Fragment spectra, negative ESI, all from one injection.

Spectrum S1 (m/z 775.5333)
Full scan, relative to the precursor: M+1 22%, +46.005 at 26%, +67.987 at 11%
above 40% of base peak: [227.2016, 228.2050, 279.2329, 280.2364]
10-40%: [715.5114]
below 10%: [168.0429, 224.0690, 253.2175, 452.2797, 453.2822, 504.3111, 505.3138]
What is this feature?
[M+HCOO]- of PC 32:2, C40H76NO8P. What was isolated is the M+1 isotope of that ion. Retention time: 10.2 min. CE 30.

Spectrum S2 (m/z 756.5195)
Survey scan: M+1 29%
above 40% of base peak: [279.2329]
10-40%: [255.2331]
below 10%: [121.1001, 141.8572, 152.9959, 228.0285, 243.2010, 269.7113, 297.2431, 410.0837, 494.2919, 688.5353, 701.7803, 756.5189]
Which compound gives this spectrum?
C41H75NO9P-; most likely C41H76NO9P as [M-H]-. No structure assigned. Likely class: Glycerophospholipids. Retention time: 10.2 min. CE 30.
Fragment ions: 255.2331 C16H31O2-; 279.2329 C18H31O2-; 297.2431 C18H33O3-; 756.5189 C41H75NO9P- (precursor)
Possible structures for C41H76NO9P [M-H]- (probability): CCCCCC=CCC=CCCCCCCCC(=O)OC(COC(=O)CCCCCCCCCCCCCCC)COP(=O)(O)OCCNC(C)=O (in silico) 0.05; CCCCCCC=CC=CCCCCCCCC(=O)OCC(COP(=O)(O)OCCNC(=O)CCCCCCCCCCCCCCC)OC(C)=O 0.04; CCCCCC=CCC=CCCCCCCCC(=O)OCC(COP(=O)(O)OCCNC(C)=O)OC(=O)CCCCCCCCCCCCCCC (in silico) 0.03; CCCCCC=CCC=CCCCCCCCC(=O)OC(COC(C)=O)COP(=O)(O)OCCNC(=O)CCCCCCCCCCCCCCC 0.03; none of these 0.85

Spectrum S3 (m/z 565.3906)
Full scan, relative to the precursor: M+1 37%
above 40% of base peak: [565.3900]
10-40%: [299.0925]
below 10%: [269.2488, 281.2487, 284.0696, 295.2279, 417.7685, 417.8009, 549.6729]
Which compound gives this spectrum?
C36H53O5-; most likely C36H54O5 as [M-H]-. No structure assigned. Retention time: 10.3 min. CE 30.
Fragment ions: 269.2488 C17H33O2-; 284.0696 C16H12O5-•; 295.2279 C18H31O3-; 299.0925 C17H15O5-; 565.3900 C36H53O5- (precursor)

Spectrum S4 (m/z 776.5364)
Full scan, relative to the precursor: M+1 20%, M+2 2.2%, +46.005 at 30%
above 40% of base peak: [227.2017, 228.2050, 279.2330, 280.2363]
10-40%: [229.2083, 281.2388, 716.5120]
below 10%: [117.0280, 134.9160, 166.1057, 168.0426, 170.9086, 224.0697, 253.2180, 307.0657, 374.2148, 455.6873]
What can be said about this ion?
Ion formula C41H77NO10P-; adduct and structure open. What was isolated is the M+2 isotope of that ion. Retention time: 10.3 min. CE 30.

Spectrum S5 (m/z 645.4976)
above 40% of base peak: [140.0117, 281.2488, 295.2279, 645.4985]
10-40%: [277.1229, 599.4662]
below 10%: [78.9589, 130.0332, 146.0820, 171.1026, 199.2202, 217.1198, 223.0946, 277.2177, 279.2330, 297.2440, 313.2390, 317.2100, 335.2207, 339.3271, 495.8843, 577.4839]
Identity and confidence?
C35H70N2O6P-; most likely C35H71N2O6P as [M-H]-. No structure assigned. Likely class: Organic phosphoric acids and derivatives. The spectrum may be mixed. Retention time: 10.3 min. CE 30.
Fragment ions: 78.9589 O3P-; 140.0117 C2H7NO4P-; 146.0820 C6H12NO3-; 171.1026 C9H15O3-; 277.2177 C18H29O2-; 279.2330 C18H31O2-; 281.2488 C18H33O2-; 295.2279 C18H31O3-; 297.2440 C18H33O3-; 339.3271 C22H43O2-; 645.4985 C35H70N2O6P- (precursor)

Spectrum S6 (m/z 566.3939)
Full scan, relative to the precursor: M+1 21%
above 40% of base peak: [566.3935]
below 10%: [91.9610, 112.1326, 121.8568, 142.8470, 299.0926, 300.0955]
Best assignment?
Best ion formula, uncertain: C36H53O5-. What was isolated is the M+1 isotope of that ion. Retention time: 10.3 min. CE 30.

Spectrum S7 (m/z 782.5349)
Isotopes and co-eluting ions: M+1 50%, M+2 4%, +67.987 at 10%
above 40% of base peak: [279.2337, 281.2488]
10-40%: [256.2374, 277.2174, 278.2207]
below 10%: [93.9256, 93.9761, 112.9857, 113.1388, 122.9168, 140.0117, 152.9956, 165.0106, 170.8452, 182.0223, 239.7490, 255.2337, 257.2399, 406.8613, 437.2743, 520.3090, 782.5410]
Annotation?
Best ion formula, uncertain: C43H77NO9P-. Likely class: Glycerophospholipids. Retention time: 10.3 min. CE 30.
Fragment ions: 152.9956 C3H6O5P-; 255.2337 C16H31O2-; 277.2174 C18H29O2-; 279.2337 C18H31O2-; 281.2488 C18H33O2-; 782.5410 C43H77NO9P- (precursor)
Possible structures for C43H78NO9P [M-H]- (probability): CCCCCC=CCC=CCCCCCCCC(=O)OC(COC(C)=O)COP(=O)(O)OCCNC(=O)CCCCCCCC=CCCCCCCCC 0.13; CCCCCC=CCC=CCCCCCCCC(=O)OCC(COP(=O)(O)OCCNC(=O)CCCCCCCCCC=CCCCCCC)OC(C)=O 0.11; CCCCCC=CCC=CCCCCCCCC(=O)OC(COC(=O)CCCCCCCC=CCCCCCCCC)COP(=O)(O)OCCNC(C)=O (in silico) 0.09; none of these 0.67

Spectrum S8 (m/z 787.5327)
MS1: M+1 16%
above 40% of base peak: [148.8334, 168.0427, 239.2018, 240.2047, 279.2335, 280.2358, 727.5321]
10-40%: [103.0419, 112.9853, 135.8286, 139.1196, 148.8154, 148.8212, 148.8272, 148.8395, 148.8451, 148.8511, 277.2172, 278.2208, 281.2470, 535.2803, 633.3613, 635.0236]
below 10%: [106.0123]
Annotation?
Ion formula C42H77NO10P-; adduct and structure open. What was isolated is the M+1 isotope of that ion. Retention time: 10.3 min. CE 30.

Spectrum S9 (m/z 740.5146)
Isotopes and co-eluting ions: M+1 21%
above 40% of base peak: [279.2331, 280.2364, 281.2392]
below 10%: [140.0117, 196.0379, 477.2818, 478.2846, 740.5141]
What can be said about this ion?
Ion formula C41H73NO8P-; adduct and structure open. Likely class: Glycerophospholipids. What was isolated is the M+2 isotope of that ion. Retention time: 10.4 min. CE 30.

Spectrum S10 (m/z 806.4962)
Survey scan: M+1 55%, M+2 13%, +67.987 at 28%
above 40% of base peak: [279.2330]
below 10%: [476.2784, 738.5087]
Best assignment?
Probably PE 36:4, C41H74NO8P, as [M-H+HCOONa]-. Another ion of the same compound would help confirm this. Retention time: 10.4 min. CE 30.
Fragment ions: 279.2330 C18H31O2-

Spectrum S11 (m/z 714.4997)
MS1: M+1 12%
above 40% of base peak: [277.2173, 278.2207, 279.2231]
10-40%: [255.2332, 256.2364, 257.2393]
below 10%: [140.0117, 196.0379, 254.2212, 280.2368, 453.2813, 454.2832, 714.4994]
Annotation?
Ion formula C39H71NO8P-; adduct and structure open. What was isolated is the M+2 isotope of that ion. Retention time: 10.4 min. CE 30.

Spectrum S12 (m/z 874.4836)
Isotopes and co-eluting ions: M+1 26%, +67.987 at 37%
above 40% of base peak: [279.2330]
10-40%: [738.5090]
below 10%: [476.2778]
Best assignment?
Best ion formula, uncertain: C45H74NNaO12P-. Another ion of the same compound would help confirm this. Retention time: 10.4 min. CE 30.
Fragment ions: 279.2330 C18H31O2-

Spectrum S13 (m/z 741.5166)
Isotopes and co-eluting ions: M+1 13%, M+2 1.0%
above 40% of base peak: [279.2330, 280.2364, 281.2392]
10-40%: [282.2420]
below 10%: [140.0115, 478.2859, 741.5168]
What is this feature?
Ion formula C38H75N2NaO8P-; adduct and structure open. Another ion of the same compound would help confirm this. Retention time: 10.4 min. CE 30.
Fragment ions: 279.2330 C18H31O2-; 741.5168 C38H75N2NaO8P- (precursor)

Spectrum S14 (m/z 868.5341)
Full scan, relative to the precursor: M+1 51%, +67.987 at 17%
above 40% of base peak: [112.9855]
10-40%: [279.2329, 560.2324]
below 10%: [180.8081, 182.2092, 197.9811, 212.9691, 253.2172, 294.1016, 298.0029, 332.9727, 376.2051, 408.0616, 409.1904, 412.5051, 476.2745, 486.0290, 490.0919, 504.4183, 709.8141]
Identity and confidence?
Best ion formula, uncertain: C46H79NO12P-. This scan alone may not settle the call. Some main peaks are unassigned, so the spectrum may be mixed. Retention time: 10.4 min. CE 30.

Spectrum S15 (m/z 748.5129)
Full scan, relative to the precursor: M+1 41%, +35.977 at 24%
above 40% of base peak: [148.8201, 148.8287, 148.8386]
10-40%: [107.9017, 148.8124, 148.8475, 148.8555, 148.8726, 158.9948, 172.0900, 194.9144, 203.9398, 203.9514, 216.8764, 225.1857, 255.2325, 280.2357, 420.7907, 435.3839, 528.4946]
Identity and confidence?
Best ion formula, uncertain: C39H75NO10P-. Some main peaks are unassigned, so the spectrum may be mixed. Retention time: 10.4 min. CE 30.

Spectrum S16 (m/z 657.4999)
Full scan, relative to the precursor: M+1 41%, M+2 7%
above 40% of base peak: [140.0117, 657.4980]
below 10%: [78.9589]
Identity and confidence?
Tentatively the lipid PE-Cer 34:1;O3 (C36H73N2O7P, [M-H-H2O]-). Another ion of the same compound would help confirm this. Retention time: 10.4 min. CE 30.
Fragment ions: 78.9589 O3P-; 140.0117 C2H7NO4P-; 657.4980 C36H70N2O6P- (precursor)

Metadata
Organism: Helicoverpa armigera
Acquired on: Thermo Fusion Tribrid Orbitrap
Preparation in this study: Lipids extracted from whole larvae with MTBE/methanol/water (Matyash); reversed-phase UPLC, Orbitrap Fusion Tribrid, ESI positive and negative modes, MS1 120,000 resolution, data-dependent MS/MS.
Run details: medium: artificial diet; time: mid response (12-24 h); treatment: artificial diet with rCanPI-7 protease inhibitor; method: negative mode; material: whole larvae
Project: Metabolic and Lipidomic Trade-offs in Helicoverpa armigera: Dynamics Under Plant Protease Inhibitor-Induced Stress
